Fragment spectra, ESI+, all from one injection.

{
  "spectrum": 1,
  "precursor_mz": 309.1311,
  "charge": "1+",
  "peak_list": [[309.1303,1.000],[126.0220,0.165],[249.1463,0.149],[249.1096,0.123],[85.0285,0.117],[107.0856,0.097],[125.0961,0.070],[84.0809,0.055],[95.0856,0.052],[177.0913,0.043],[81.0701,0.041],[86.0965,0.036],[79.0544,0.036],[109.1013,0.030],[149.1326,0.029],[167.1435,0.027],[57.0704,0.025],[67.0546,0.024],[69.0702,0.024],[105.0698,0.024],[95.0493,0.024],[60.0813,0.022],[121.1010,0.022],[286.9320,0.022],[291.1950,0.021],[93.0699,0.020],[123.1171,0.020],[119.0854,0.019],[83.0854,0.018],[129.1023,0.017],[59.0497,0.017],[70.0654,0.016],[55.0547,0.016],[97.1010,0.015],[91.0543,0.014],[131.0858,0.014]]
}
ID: Mass differences fit C2H4O2 to 249.1096. Fragments with one fitting formula: 167.1435 C11H19O+, 149.1326 C11H17+, 131.0858 C10H11+, 129.1023 C6H13N2O+, 125.0961 C8H13O+, 123.1171 C9H15+, 121.1010 C9H13+, 119.0854 C9H11+, 109.1013 C8H13+, 107.0856 C8H11+, 105.0698 C8H9+, 97.1010 C7H13+, 95.0856 C7H11+, 95.0493 C6H7O+, 93.0699 C7H9+, 91.0543 C7H7+, 86.0965 C5H12N+, 85.0285 C4H5O2+, 84.0809 C5H10N+, 83.0854 C6H11+, 81.0701 C6H9+, 79.0544 C6H7+, 70.0654 C4H8N+, 69.0702 C5H9+, 67.0546 C5H7+, 60.0813 C3H10N+, 59.0497 C3H7O+, 57.0704 C4H9+, 55.0547 C4H7+. Tentative formulas, best first: C12H17N6O4+ (score 0.10, explains 96%). Elutes at 4.8 min.

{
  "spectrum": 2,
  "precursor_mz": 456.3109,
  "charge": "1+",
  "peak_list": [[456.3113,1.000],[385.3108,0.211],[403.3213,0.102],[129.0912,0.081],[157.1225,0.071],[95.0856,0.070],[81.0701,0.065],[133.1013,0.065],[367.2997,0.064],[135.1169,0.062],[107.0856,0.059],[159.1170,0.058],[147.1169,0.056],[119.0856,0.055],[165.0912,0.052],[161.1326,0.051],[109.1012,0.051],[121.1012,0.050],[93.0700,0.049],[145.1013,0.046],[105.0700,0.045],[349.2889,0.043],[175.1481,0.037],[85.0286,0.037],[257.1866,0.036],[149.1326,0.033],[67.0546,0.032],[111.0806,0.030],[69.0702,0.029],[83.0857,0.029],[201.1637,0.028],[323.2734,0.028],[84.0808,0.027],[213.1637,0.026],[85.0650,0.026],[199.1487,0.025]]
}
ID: Ion formula probably C28H42NO4+. Estimated probability 0.57. Elutes at 4.8 min.
Assigned peaks: m/z 456.3113 C28H42NO4+ precursor | m/z 385.3108 C26H41O2+ (loss of C2HNO2) | m/z 367.2997 C26H39O+ (loss of C2H3NO3) | m/z 349.2889 C26H37+ | m/z 323.2734 C24H35+ | m/z 213.1637 C16H21+ | m/z 201.1637 C15H21+ | m/z 199.1487 C15H19+ | m/z 175.1481 C13H19+ | m/z 165.0912 C10H13O2+ | m/z 161.1326 C12H17+ | m/z 159.1170 C12H15+ | m/z 157.1225 C9H17O2+ | m/z 149.1326 C11H17+ | m/z 147.1169 C11H15+ | m/z 145.1013 C11H13+ | m/z 135.1169 C10H15+ | m/z 129.0912 C7H13O2+ | m/z 121.1012 C9H13+ | m/z 119.0856 C9H11+ | m/z 111.0806 C7H11O+ | m/z 109.1012 C8H13+ | m/z 107.0856 C8H11+ | m/z 105.0700 C8H9+ | m/z 95.0856 C7H11+ | m/z 93.0700 C7H9+ | m/z 85.0650 C5H9O+ | m/z 85.0286 C4H5O2+ | m/z 84.0808 C5H10N+ | m/z 83.0857 C6H11+ | m/z 81.0701 C6H9+ | m/z 69.0702 C5H9+ | m/z 67.0546 C5H7+

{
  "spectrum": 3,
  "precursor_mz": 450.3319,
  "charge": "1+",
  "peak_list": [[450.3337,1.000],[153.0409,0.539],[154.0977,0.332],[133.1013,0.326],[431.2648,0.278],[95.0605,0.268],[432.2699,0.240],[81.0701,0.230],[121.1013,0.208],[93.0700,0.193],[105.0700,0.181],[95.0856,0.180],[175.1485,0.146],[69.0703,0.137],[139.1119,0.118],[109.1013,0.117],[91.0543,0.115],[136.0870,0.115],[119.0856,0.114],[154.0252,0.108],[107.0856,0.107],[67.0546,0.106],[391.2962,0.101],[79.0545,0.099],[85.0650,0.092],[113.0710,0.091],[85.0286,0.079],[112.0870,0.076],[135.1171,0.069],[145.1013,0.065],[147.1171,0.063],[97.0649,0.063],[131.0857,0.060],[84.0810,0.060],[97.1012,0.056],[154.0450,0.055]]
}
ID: Fragments with one fitting formula: 147.1171 C11H15+, 145.1013 C11H13+, 139.1119 C9H15O+, 135.1171 C10H15+, 131.0857 C10H11+, 121.1013 C9H13+, 119.0856 C9H11+, 113.0710 C5H9N2O+, 112.0870 C5H10N3+, 109.1013 C8H13+, 107.0856 C8H11+, 105.0700 C8H9+, 97.1012 C7H13+, 97.0649 C6H9O+, 95.0856 C7H11+, 95.0605 C5H7N2+, 93.0700 C7H9+, 91.0543 C7H7+, 85.0650 C5H9O+, 85.0286 C4H5O2+, 84.0810 C5H10N+, 81.0701 C6H9+, 79.0545 C6H7+, 69.0703 C5H9+, 67.0546 C5H7+. Elutes at 4.8 min.

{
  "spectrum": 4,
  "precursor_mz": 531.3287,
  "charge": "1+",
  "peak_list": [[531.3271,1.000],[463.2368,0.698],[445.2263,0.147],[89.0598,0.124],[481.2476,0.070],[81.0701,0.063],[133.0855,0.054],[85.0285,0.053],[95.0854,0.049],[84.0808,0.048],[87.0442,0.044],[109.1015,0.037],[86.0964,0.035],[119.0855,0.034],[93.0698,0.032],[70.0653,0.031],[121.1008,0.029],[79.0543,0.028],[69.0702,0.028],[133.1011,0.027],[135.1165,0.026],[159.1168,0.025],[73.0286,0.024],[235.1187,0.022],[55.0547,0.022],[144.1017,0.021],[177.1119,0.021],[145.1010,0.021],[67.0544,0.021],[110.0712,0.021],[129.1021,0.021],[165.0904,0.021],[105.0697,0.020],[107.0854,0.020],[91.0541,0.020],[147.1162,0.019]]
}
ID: The ion is C29H48NaO7+. Another ion of the same compound would help confirm this. Elutes at 4.8 min.

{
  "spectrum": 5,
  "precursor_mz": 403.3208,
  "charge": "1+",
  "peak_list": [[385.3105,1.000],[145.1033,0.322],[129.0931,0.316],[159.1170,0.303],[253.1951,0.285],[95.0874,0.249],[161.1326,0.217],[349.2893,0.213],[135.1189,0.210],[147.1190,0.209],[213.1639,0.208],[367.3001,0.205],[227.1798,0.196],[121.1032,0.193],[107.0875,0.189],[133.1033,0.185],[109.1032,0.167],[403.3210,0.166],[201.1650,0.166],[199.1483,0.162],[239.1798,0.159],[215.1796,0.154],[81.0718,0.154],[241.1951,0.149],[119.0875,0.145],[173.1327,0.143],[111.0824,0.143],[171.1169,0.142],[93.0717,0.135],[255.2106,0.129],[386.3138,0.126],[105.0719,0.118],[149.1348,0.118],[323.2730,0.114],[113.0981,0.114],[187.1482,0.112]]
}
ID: The ion is C26H43O3+. A better scan would help confirm this. Elutes at 4.8 min.

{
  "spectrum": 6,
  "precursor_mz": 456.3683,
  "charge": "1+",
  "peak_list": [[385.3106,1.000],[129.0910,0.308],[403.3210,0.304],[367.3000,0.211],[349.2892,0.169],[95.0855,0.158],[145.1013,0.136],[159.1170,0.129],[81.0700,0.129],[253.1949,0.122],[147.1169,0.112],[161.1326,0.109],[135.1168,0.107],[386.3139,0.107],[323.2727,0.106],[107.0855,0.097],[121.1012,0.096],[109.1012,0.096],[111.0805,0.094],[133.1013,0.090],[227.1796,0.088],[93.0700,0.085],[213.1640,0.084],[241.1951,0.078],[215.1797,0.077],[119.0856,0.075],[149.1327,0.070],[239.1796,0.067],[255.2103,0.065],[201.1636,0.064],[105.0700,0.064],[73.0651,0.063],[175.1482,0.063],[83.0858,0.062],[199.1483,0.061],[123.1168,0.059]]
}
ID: [M+NH4]+ of C26H46O5; a weak lead is CC(O)C(O)CCC(C)C1CCC2C3C(O)CC4CC(O)CCC4(C)C3CC(O)C12C or something close to it. Likely class: Steroids and steroid derivatives. Estimated probability 0.52. Elutes at 4.8 min.
Assigned peaks: m/z 403.3210 C26H43O3+ (loss of 2 H2O + NH3) | m/z 385.3106 C26H41O2+ (loss of H9NO3) | m/z 367.3000 C26H39O+ (loss of H11NO4) | m/z 323.2727 C24H35+ | m/z 241.1951 C18H25+ | m/z 239.1796 C18H23+ | m/z 227.1796 C17H23+ | m/z 215.1797 C16H23+ | m/z 213.1640 C16H21+ | m/z 201.1636 C15H21+ | m/z 199.1483 C15H19+ | m/z 175.1482 C13H19+ | m/z 161.1326 C12H17+ | m/z 159.1170 C12H15+ | m/z 149.1327 C11H17+ | m/z 147.1169 C11H15+ | m/z 145.1013 C11H13+ | m/z 135.1168 C10H15+ | m/z 129.0910 C7H13O2+ | m/z 123.1168 C9H15+ | m/z 121.1012 C9H13+ | m/z 119.0856 C9H11+ | m/z 111.0805 C7H11O+ | m/z 109.1012 C8H13+ | m/z 107.0855 C8H11+ | m/z 105.0700 C8H9+ | m/z 95.0855 C7H11+ | m/z 93.0700 C7H9+ | m/z 83.0858 C6H11+ | m/z 81.0700 C6H9+ | m/z 73.0651 C4H9O+
Candidates for C26H46O5 [M+NH4]+, with the chance of each: CC(O)C(O)CCC(C)C1CCC2C3C(O)CC4CC(O)CCC4(C)C3CC(O)C12C, p=22% | CC(CCC(O)CCO)C1CCC2C3C(O)CC4CC(O)CCC4(C)C3CC(O)C12C, p=13% | something else, p=65%

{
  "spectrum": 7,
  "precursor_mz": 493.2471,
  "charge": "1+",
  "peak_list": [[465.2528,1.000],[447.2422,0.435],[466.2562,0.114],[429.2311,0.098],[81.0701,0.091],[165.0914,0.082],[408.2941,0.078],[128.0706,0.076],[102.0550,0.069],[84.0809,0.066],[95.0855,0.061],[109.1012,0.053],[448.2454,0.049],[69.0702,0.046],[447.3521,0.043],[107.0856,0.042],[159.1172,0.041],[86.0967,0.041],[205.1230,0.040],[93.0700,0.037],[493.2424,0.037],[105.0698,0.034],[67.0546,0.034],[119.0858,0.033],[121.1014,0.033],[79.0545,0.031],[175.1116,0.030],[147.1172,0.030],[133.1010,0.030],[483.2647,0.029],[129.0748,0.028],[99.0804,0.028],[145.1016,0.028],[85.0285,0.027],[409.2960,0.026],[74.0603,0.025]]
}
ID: Mass differences fit CO to 465.2528, CH2O2 to 447.2422. Fragments with one fitting formula: 128.0706 C6H10NO2+, 109.1012 C8H13+, 102.0550 C4H8NO2+, 95.0855 C7H11+, 84.0809 C5H10N+, 81.0701 C6H9+. Tentative formulas, best first: C24H37N4O5S+ (score 0.30, explains 83%); C32H33N2O3+ (score 0.20, explains 83%). Elutes at 4.8 min.

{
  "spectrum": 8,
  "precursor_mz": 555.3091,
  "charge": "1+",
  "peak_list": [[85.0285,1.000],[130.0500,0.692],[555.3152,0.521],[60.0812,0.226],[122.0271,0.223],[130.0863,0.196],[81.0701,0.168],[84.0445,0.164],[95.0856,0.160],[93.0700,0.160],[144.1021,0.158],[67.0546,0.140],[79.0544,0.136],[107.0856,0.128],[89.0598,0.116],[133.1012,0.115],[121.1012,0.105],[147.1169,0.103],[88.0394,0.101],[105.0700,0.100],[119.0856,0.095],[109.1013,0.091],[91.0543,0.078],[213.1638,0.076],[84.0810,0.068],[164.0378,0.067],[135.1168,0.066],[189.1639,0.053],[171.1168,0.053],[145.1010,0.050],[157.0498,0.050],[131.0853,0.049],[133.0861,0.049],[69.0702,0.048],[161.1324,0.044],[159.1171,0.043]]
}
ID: Fragments with one fitting formula: 171.1168 C13H15+, 147.1169 C11H15+, 145.1010 C11H13+, 144.1021 C7H14NO2+, 135.1168 C10H15+, 130.0863 C6H12NO2+, 130.0500 C5H8NO3+, 121.1012 C9H13+, 119.0856 C9H11+, 109.1013 C8H13+, 107.0856 C8H11+, 105.0700 C8H9+, 95.0856 C7H11+, 93.0700 C7H9+, 91.0543 C7H7+, 89.0598 C4H9O2+, 88.0394 C3H6NO2+, 85.0285 C4H5O2+, 84.0810 C5H10N+, 84.0445 C4H6NO+, 81.0701 C6H9+, 79.0544 C6H7+, 67.0546 C5H7+, 60.0812 C3H10N+. Tentative formulas, best first: C28H47N2O7S+ (score 0.27, explains 100%). Elutes at 4.9 min.

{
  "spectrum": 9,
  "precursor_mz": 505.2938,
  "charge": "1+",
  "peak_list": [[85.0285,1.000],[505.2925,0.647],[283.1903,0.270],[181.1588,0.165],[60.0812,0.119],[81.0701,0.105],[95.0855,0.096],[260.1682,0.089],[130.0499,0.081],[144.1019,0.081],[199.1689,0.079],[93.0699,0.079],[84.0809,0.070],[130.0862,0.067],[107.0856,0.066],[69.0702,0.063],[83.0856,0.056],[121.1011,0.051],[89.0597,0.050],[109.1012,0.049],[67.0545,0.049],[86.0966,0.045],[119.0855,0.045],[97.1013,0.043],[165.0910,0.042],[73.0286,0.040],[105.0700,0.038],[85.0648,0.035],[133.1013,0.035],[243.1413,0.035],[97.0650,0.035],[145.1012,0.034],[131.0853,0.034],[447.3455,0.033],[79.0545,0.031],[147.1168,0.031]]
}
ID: Fragments with one fitting formula: 144.1019 C7H14NO2+, 130.0862 C6H12NO2+, 130.0499 C5H8NO3+, 121.1011 C9H13+, 107.0856 C8H11+, 95.0855 C7H11+, 93.0699 C7H9+, 89.0597 C4H9O2+, 85.0285 C4H5O2+, 84.0809 C5H10N+, 83.0856 C6H11+, 81.0701 C6H9+, 69.0702 C5H9+, 60.0812 C3H10N+. Tentative formulas, best first: C24H45N2O7S+ (score 0.20, explains 100%). Elutes at 4.9 min.

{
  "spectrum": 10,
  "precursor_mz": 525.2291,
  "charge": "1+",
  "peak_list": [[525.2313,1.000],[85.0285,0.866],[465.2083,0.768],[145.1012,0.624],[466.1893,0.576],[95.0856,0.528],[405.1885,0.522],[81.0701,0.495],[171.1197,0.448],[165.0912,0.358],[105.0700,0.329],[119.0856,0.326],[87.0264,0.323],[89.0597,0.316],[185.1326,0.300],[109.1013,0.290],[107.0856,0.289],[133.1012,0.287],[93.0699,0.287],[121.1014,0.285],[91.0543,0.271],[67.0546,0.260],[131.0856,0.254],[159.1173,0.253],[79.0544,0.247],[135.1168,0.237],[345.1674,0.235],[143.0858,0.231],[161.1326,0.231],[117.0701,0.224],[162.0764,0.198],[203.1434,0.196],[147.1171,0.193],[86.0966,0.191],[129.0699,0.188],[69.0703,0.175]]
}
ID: Mass differences fit C2H4O2 to 465.2083, C6H12O6 to 345.1674. Fragments with one fitting formula: 161.1326 C12H17+, 159.1173 C12H15+, 147.1171 C11H15+, 145.1012 C11H13+, 143.0858 C11H11+, 135.1168 C10H15+, 131.0856 C10H11+, 129.0699 C10H9+, 121.1014 C9H13+, 119.0856 C9H11+, 117.0701 C9H9+, 109.1013 C8H13+, 107.0856 C8H11+, 105.0700 C8H9+, 95.0856 C7H11+, 93.0699 C7H9+, 91.0543 C7H7+, 89.0597 C4H9O2+, 86.0966 C5H12N+, 85.0285 C4H5O2+, 81.0701 C6H9+, 79.0544 C6H7+, 69.0703 C5H9+, 67.0546 C5H7+. Elutes at 4.9 min.

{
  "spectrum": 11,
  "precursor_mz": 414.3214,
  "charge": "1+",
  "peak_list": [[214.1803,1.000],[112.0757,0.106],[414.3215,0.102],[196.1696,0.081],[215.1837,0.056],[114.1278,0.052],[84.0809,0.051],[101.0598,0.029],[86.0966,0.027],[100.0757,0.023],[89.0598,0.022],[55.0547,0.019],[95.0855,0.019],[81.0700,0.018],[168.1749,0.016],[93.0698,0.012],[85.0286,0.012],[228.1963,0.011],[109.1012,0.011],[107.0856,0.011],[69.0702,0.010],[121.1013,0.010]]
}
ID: Tentative formulas, best first: C23H44NO5+ (score 0.84, explains 94%). The first would be C23H43NO5 as [M+H]+. Assuming C23H44NO5+: fragment formulas: 214.1803 C12H24NO2+, 196.1696 C12H22NO+, 114.1278 C7H16N+, 112.0757 C6H10NO+, 84.0809 C5H10N+. Elutes at 4.9 min.

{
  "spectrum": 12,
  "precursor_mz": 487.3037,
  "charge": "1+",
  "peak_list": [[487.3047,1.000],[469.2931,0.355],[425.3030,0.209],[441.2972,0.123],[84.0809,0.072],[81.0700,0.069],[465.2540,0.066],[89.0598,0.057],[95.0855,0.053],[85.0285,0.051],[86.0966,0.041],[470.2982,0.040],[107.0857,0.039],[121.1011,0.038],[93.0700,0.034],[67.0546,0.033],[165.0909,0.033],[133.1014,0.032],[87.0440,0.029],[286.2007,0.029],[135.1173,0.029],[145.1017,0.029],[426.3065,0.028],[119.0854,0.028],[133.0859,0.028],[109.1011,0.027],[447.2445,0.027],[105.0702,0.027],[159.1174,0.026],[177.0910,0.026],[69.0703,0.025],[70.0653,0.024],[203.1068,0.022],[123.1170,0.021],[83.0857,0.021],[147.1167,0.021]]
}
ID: Mass differences fit H2O to 469.2931, CH2O2 to 441.2972. Fragments with one fitting formula: 159.1174 C12H15+, 147.1167 C11H15+, 145.1017 C11H13+, 135.1173 C10H15+, 123.1170 C9H15+, 121.1011 C9H13+, 119.0854 C9H11+, 109.1011 C8H13+, 107.0857 C8H11+, 105.0702 C8H9+, 95.0855 C7H11+, 93.0700 C7H9+, 89.0598 C4H9O2+, 87.0440 C4H7O2+, 86.0966 C5H12N+, 85.0285 C4H5O2+, 84.0809 C5H10N+, 83.0857 C6H11+, 81.0700 C6H9+, 70.0653 C4H8N+, 69.0703 C5H9+, 67.0546 C5H7+. Tentative formulas, best first: C24H43N2O8+ (score 0.41, explains 95%). Elutes at 4.9 min.

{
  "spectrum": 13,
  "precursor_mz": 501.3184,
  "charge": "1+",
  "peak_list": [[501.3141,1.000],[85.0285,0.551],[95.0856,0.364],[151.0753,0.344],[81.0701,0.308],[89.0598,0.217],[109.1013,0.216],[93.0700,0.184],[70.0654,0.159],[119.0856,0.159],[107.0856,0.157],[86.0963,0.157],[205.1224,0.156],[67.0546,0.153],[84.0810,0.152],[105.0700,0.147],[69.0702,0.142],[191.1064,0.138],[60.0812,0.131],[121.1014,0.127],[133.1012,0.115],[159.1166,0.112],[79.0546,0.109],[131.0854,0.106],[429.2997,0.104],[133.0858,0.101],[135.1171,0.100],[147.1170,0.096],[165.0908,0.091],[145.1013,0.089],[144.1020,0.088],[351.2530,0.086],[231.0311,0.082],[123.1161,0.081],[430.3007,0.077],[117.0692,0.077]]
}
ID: Fragments with one fitting formula: 159.1166 C12H15+, 147.1170 C11H15+, 145.1013 C11H13+, 144.1020 C7H14NO2+, 135.1171 C10H15+, 131.0854 C10H11+, 123.1161 C9H15+, 121.1014 C9H13+, 119.0856 C9H11+, 117.0692 C9H9+, 109.1013 C8H13+, 107.0856 C8H11+, 105.0700 C8H9+, 95.0856 C7H11+, 93.0700 C7H9+, 89.0598 C4H9O2+, 86.0963 C5H12N+, 85.0285 C4H5O2+, 84.0810 C5H10N+, 81.0701 C6H9+, 79.0546 C6H7+, 70.0654 C4H8N+, 69.0702 C5H9+, 67.0546 C5H7+, 60.0812 C3H10N+. Tentative formulas, best first: C25H45N2O8+ (score 0.10, explains 100%). Elutes at 4.9 min.

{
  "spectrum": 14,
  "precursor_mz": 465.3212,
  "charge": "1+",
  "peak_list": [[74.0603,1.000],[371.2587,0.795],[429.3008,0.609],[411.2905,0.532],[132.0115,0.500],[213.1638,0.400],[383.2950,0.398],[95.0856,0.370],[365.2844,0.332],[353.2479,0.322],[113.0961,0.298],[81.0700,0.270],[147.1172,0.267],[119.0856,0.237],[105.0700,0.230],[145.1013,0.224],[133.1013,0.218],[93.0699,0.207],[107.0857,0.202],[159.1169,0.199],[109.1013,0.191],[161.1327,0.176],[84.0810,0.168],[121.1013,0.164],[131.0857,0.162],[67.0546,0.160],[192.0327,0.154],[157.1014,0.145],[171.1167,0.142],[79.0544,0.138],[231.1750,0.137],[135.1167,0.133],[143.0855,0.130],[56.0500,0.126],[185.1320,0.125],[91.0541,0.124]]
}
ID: Mass differences fit 2 H2O to 429.3008, 3 H2O to 411.2905. Fragments with one fitting formula: 171.1167 C13H15+, 161.1327 C12H17+, 159.1169 C12H15+, 157.1014 C12H13+, 147.1172 C11H15+, 145.1013 C11H13+, 143.0855 C11H11+, 135.1167 C10H15+, 131.0857 C10H11+, 121.1013 C9H13+, 119.0856 C9H11+, 113.0961 C7H13O+, 109.1013 C8H13+, 107.0857 C8H11+, 105.0700 C8H9+, 95.0856 C7H11+, 93.0699 C7H9+, 91.0541 C7H7+, 84.0810 C5H10N+, 81.0700 C6H9+, 79.0544 C6H7+, 74.0603 C3H8NO+, 67.0546 C5H7+, 56.0500 C3H6N+. Elutes at 4.9 min.

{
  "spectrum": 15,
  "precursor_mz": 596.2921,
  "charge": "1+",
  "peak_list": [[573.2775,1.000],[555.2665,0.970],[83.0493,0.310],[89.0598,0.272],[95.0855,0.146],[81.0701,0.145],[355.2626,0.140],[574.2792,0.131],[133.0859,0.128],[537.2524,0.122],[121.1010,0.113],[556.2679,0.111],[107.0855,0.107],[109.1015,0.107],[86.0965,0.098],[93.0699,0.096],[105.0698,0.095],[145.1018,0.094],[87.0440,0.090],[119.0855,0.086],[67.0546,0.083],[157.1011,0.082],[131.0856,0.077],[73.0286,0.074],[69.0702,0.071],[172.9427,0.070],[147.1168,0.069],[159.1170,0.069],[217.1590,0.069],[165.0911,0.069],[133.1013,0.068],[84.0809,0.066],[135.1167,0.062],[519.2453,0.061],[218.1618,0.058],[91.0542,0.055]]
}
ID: Fragments with one fitting formula: 159.1170 C12H15+, 157.1011 C12H13+, 147.1168 C11H15+, 145.1018 C11H13+, 135.1167 C10H15+, 131.0856 C10H11+, 121.1010 C9H13+, 119.0855 C9H11+, 109.1015 C8H13+, 107.0855 C8H11+, 105.0698 C8H9+, 95.0855 C7H11+, 93.0699 C7H9+, 91.0542 C7H7+, 89.0598 C4H9O2+, 87.0440 C4H7O2+, 86.0965 C5H12N+, 84.0809 C5H10N+, 83.0493 C5H7O+, 81.0701 C6H9+, 73.0286 C3H5O2+, 69.0702 C5H9+, 67.0546 C5H7+. Elutes at 4.9 min.

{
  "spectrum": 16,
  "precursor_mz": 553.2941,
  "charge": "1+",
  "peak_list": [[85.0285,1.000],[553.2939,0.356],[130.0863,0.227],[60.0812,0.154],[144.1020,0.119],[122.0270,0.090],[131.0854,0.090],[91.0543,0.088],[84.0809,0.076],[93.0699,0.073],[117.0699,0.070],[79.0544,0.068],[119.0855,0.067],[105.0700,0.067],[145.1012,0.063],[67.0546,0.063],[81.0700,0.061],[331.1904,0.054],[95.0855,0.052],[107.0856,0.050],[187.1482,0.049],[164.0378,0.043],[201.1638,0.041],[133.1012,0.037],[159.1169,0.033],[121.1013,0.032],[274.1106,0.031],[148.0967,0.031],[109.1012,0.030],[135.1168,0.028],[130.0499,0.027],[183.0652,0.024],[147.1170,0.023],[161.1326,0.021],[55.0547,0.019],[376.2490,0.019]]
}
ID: Fragments with one fitting formula: 145.1012 C11H13+, 144.1020 C7H14NO2+, 131.0854 C10H11+, 130.0863 C6H12NO2+, 119.0855 C9H11+, 117.0699 C9H9+, 107.0856 C8H11+, 105.0700 C8H9+, 95.0855 C7H11+, 93.0699 C7H9+, 91.0543 C7H7+, 85.0285 C4H5O2+, 84.0809 C5H10N+, 81.0700 C6H9+, 79.0544 C6H7+, 67.0546 C5H7+, 60.0812 C3H10N+. Tentative formulas, best first: C28H45N2O7S+ (score 0.22, explains 100%). Elutes at 4.9 min.

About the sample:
Source: Homo sapiens
Mass spectrometer: Q Exactive
Study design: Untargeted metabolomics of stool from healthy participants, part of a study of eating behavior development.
Method: C18 RP-UHPLC, Q Exactive, positive mode
Clinical group: healthy
Material: stool
Extract: ethanol-water (9:1)
Data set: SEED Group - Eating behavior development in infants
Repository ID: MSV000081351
